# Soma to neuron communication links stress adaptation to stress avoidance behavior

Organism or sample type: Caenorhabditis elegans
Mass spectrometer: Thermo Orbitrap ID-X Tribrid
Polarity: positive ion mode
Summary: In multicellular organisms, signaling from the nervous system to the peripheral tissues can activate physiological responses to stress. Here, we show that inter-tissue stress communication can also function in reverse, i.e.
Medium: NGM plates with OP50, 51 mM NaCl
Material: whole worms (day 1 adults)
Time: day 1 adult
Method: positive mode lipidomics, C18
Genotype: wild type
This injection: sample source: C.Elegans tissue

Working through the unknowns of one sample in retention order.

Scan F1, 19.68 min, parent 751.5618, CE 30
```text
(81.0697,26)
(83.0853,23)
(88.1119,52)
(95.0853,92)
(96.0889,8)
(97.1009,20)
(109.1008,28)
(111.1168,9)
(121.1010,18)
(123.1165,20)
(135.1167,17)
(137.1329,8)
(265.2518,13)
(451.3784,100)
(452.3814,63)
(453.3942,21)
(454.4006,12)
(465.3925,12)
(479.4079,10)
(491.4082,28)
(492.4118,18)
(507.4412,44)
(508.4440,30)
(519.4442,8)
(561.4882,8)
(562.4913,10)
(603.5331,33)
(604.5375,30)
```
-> By mass alone: 135.1167 C10H15+, 123.1165 C9H15+, 121.1010 C9H13+, 111.1168 C8H15+, 109.1008 C8H13+, 97.1009 C7H13+, 95.0853 C7H11+, 88.1119 C5H14N+, 83.0853 C6H11+, 81.0697 C6H9+. Formula: undetermined. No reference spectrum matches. The spectrum may be mixed.

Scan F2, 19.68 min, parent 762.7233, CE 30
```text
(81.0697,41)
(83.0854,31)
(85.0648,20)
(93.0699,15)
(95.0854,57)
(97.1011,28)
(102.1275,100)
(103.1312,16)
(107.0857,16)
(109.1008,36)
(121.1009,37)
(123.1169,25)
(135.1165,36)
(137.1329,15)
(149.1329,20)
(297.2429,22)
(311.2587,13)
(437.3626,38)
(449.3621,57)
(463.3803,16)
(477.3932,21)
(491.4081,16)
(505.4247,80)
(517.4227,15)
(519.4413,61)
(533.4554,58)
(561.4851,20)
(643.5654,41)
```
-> By mass alone: 135.1165 C10H15+, 123.1169 C9H15+, 121.1009 C9H13+, 109.1008 C8H13+, 107.0857 C8H11+, 102.1275 C6H16N+, 97.1011 C7H13+, 95.0854 C7H11+, 93.0699 C7H9+, 85.0648 C5H9O+, 83.0854 C6H11+, 81.0697 C6H9+. Formula: undetermined. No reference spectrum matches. The spectrum may be mixed.

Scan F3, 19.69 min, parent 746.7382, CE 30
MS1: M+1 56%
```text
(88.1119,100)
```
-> Ion formula probably C49H96NO3+. This scan alone may not settle the call.
Assigned peaks: 88.1119: C5H14N+

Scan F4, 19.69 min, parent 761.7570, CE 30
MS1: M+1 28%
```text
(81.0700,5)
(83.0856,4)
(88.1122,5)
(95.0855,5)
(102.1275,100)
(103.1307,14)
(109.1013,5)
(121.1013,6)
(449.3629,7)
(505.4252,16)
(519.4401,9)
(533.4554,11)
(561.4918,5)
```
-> By mass alone: 121.1013 C9H13+, 102.1275 C6H16N+. Formula: undetermined. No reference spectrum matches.

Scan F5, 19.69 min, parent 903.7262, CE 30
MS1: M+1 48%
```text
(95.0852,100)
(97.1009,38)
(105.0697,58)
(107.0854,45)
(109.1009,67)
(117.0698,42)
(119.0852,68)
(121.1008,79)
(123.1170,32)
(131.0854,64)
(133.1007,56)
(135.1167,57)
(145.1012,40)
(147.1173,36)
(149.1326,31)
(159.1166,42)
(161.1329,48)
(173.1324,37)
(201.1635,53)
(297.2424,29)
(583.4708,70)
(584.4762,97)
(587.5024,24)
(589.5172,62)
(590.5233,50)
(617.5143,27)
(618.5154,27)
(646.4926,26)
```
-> Ion formula probably C58H96NO6+.

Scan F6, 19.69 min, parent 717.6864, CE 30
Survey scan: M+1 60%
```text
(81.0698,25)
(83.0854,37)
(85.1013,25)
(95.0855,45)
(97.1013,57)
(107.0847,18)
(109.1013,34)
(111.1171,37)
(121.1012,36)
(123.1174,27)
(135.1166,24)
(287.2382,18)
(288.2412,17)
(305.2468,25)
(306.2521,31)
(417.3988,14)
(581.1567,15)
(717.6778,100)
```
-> By mass alone: 135.1166 C10H15+, 121.1012 C9H13+, 111.1171 C8H15+, 109.1013 C8H13+, 97.1013 C7H13+, 95.0855 C7H11+, 85.1013 C6H13+, 83.0854 C6H11+, 81.0698 C6H9+. Formula: undetermined. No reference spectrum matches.

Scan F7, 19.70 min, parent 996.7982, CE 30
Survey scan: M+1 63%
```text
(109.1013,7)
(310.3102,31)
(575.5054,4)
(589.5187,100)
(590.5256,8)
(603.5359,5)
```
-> Tentatively CCCCCC=CCC=CCCCCCCCC(=O)OC(COC(=O)CCCCCCCCCCCCCCCC)COP(=O)(O)OCCNC(=O)CCCCCCCCCCCCCCCCC or a related isomer (C58H110NO9P, [M+H]+). Class: Glycerophospholipids.
Possible structures for C58H110NO9P [M+H]+ (probability): CCCCCC=CCC=CCCCCCCCC(=O)OC(COC(=O)CCCCCCCCCCCCCCCC)COP(=O)(O)OCCNC(=O)CCCCCCCCCCCCCCCCC, p=0.19 | CCCCCC=CCC=CCCCCCCCC(=O)OCC(COP(=O)(O)OCCNC(=O)CCCCCCCCCCCCCCCCC)OC(=O)CCCCCCCCCCCCCCCC, p=0.13 | none of these, p=0.68
Assigned peaks: 109.1013: C8H13+ | 310.3102: C20H40NO+ | 589.5187: C38H69O4+ | 590.5256: C34H73NO4P+

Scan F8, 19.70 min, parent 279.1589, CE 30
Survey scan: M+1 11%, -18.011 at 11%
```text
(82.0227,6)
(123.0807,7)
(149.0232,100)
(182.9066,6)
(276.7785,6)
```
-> Likely formula C16H22O4 ([M+H]+, ion C16H23O4+). Class: Benzene and substituted derivatives.
Possible structures for C16H22O4 [M+H]+ (probability): Dibutyl phthalate, CCCCOC(=O)c1ccccc1C(=O)OCCCC, p=0.26 | Octyl hydrogen phthalate, CCCCCCCCOC(=O)c1ccccc1C(=O)O, p=0.05 | Diisobutyl phthalate, CC(C)COC(=O)c1ccccc1C(=O)OCC(C)C, p=0.04 | none of these, p=0.65
Assigned peaks: 123.0807: C8H11O+ (loss of C8H12O3) | 149.0232: C8H5O3+ (loss of C8H18O)

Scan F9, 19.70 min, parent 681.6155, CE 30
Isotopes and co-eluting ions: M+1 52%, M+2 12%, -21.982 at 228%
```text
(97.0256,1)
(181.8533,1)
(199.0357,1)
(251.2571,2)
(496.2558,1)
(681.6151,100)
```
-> Composition C44H82NaO3+; not identified further. Another ion of the same compound would help confirm this.

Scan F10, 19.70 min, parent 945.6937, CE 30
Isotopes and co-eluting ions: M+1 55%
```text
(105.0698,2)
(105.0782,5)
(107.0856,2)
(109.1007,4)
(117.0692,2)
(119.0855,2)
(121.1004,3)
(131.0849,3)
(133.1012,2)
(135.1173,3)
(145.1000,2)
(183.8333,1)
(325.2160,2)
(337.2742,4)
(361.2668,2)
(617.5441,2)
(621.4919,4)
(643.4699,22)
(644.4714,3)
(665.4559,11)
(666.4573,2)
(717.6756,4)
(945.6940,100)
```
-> Ion formula probably C61H94NaO6+.
Assigned peaks: 105.0698: C8H9+ | 107.0856: C8H11+ | 109.1007: C8H13+ | 117.0692: C9H9+ | 119.0855: C9H11+ | 121.1004: C9H13+ | 131.0849: C10H11+ | 133.1012: C10H13+ | 135.1173: C10H15+ | 145.1000: C11H13+ | 325.2160: C22H29O2+ | 665.4559: C45H61O4+ | 945.6940: C61H94NaO6+ (precursor)

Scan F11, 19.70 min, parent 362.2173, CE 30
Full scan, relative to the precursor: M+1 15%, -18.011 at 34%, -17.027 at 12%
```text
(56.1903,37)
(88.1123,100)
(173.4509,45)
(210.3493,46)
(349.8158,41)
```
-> Ion formula probably C17H32NO7+. This scan alone may not settle the call. Some main peaks are unassigned, so the spectrum may be mixed.

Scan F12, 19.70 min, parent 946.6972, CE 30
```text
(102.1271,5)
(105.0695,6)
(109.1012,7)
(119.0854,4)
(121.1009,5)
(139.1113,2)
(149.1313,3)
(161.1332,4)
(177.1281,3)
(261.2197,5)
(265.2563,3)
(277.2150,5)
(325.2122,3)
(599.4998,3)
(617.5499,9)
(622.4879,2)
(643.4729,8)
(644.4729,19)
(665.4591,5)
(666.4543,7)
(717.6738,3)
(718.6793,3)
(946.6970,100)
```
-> Composition C61H94NaO6+; not identified further. The selected precursor is its M+1 isotope peak. The spectrum may be mixed.

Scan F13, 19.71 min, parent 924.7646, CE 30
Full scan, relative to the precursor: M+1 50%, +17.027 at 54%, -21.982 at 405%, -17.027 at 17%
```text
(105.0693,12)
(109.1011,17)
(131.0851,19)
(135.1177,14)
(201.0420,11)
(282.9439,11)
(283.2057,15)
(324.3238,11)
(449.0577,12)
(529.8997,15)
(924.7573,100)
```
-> Ion formula probably C56H103NNaO7+. Another ion of the same compound would help confirm this.
Assigned peaks: 105.0693: C8H9+ | 109.1011: C8H13+ | 131.0851: C10H11+ | 201.0420: C11H7NO3+• | 283.2057: C20H27O+ | 924.7573: C56H103NNaO7+ (precursor)

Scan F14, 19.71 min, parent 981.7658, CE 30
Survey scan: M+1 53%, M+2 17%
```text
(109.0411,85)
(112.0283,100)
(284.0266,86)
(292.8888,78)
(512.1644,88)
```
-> Ion formula probably C63H101N2O6+. Another ion of the same compound would help confirm this.

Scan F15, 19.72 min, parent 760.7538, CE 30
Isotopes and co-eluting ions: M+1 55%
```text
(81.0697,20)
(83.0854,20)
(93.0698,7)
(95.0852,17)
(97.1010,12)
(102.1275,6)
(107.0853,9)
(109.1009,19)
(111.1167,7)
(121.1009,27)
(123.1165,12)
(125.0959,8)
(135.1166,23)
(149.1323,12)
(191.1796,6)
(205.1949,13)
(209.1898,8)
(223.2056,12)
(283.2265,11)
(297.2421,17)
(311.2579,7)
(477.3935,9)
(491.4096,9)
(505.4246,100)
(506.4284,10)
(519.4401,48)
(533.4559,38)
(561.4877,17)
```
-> By mass alone: 149.1323 C11H17+, 135.1166 C10H15+, 125.0959 C8H13O+, 123.1165 C9H15+, 121.1009 C9H13+, 111.1167 C8H15+, 109.1009 C8H13+, 107.0853 C8H11+, 102.1275 C6H16N+, 97.1010 C7H13+, 95.0852 C7H11+, 93.0698 C7H9+, 83.0854 C6H11+, 81.0697 C6H9+. Formula: undetermined. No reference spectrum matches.
